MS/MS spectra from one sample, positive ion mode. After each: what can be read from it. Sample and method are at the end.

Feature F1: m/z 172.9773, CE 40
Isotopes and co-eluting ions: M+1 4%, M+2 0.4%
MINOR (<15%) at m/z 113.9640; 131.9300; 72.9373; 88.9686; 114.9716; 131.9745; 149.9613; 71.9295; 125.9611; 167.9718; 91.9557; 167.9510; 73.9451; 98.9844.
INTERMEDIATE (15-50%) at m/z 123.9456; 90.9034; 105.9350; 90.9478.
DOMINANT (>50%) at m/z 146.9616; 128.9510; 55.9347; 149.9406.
Reads as inorganic or metal-containing ion. Retention time: 1.1 min.

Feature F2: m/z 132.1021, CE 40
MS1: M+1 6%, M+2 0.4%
MINOR (<15%) at m/z 90.0551 [C3H8NO2+ loss of C3H6]; 55.9347; 108.9139.
INTERMEDIATE (15-50%) at m/z 69.0701 [C5H9+ loss of CH5NO2].
DOMINANT (>50%) at m/z 86.0965 [C5H12N+ loss of CH2O2]; 90.9034.
Tentatively Leucine, CC(C)CC(N)C(=O)O or a related isomer (C6H13NO2, [M+H]+). Class: Carboxylic acids and derivatives. Retention time: 1.1 min.
Structure candidates for C6H13NO2 [M+H]+, most likely first: Leucine, CC(C)CC(N)C(=O)O: 0.52; Isoleucine, CCC(C)C(N)C(=O)O: 0.10; Norleucine, CCCCC(N)C(=O)O: 0.07; other: 0.31

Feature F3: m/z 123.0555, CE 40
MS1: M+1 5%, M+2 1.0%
MINOR (<15%) at m/z 96.0445 [C5H6NO+ loss of HCN]; 95.0493; 106.0289 [C6H4NO+ loss of NH3]; 99.0034.
INTERMEDIATE (15-50%) at m/z 80.0496 [C5H6N+ loss of HNCO].
DOMINANT (>50%) at m/z 123.0554 [C6H7N2O+ precursor].
Tentatively Nicotinamide, NC(=O)c1cccnc1 (C6H6N2O, [M+H]+). Class: Pyridines and derivatives. Retention time: 1.2 min.
Structure candidates for C6H6N2O [M+H]+, most likely first: Nicotinamide, NC(=O)c1cccnc1: 0.70; other: 0.30

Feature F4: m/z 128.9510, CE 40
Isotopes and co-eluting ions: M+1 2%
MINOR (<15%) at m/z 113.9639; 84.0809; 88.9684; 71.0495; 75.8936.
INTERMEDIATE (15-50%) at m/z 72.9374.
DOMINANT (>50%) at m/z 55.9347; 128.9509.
Reads as inorganic or metal-containing ion. Retention time: 1.2 min.

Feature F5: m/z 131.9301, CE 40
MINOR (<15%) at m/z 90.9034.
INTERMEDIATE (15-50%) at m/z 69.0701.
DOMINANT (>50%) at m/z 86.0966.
Reads as inorganic or metal-containing ion. This scan alone may not settle the call. The spectrum may be mixed. Retention time: 1.2 min.

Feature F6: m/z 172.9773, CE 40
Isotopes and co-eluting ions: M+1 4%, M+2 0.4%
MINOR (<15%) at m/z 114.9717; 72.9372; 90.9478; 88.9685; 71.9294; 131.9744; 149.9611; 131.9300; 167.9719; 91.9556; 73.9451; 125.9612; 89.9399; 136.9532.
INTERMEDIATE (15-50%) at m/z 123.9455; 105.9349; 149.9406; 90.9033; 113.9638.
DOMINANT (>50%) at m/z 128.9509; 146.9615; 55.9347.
Reads as inorganic or metal-containing ion. Retention time: 1.2 min.

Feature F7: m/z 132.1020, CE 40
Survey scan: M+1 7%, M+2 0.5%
MINOR (<15%) at m/z 90.9034.
INTERMEDIATE (15-50%) at m/z 69.0701 [C5H9+ loss of CH5NO2].
DOMINANT (>50%) at m/z 86.0965 [C5H12N+ loss of CH2O2].
Ion C6H14NO2+, likely [M+H]+ of C6H13NO2; structure open. Class: Carboxylic acids and derivatives. Retention time: 1.2 min.
Structure candidates for C6H13NO2 [M+H]+, most likely first: Isoleucine, CCC(C)C(N)C(=O)O: 0.30; Leucine, CC(C)CC(N)C(=O)O: 0.10; Norleucine, CCCCC(N)C(=O)O: 0.06; other: 0.54

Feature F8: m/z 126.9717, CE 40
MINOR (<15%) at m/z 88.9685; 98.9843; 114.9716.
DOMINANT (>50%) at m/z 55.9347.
Reads as inorganic or metal-containing ion. The spectrum may be mixed. Retention time: 1.2 min.

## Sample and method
Source: Mus musculus
MS platform: Thermo Q Exactive HF hybrid Orbitrap
Time: 2 days
Material: brown adipose tissue
Treatment: room temperature control 23 C
Method: positive mode, BEH C18
Genotype: wild type
Study: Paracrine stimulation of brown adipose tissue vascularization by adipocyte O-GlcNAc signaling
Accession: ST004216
